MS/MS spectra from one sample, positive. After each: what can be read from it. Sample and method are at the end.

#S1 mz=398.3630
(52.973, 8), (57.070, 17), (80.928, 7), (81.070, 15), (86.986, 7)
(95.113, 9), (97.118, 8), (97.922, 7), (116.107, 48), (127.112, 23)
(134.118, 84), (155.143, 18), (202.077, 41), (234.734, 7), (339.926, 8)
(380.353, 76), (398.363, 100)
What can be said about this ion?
Tentatively the lipid FA 18:1 amide of diisopropanolamine (C24H47NO3, [M+H]+). Confidence 0.57. The spectrum may be mixed. Retention time: 639 s. Collision energy 23.
Peak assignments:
- m/z 398.363 C24H48NO3+ (precursor)
- m/z 380.353 C24H46NO2+ (loss of H2O)
- m/z 155.143 C10H19O+
- m/z 134.118 C6H16NO2+
- m/z 127.112 C8H15O+
- m/z 116.107 C6H14NO+
- m/z 81.070 C6H9+
- m/z 57.070 C4H9+

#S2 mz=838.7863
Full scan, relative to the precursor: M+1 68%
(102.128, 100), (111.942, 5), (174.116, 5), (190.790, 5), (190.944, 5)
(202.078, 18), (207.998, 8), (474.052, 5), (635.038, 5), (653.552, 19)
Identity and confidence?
Best ion formula, uncertain: C52H104NO6+. A better scan would help confirm this. Confidence 0.89. Retention time: 639 s. Collision energy 23.

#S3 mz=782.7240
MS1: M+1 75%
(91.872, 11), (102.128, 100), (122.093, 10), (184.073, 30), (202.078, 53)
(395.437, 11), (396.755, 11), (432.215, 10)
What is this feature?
Best ion formula, uncertain: C48H96NO6+. Confidence 0.68. Retention time: 640 s. Collision energy 23.
Peak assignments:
- m/z 184.073 C9H12O4+•

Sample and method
Sample origin: Homo sapiens
Mass spectrometer: Thermo Orbitrap Exploris 240
Preparation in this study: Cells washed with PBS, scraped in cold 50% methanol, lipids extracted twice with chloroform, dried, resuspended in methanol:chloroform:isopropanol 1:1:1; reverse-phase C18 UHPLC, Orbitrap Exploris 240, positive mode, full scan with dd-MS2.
Treatment: HCMV infection (TB40/E-GFP)
Time: 24 hours post infection
Material: cultured fibroblast cells
Strain: HFF-hTERT fibroblasts
Sample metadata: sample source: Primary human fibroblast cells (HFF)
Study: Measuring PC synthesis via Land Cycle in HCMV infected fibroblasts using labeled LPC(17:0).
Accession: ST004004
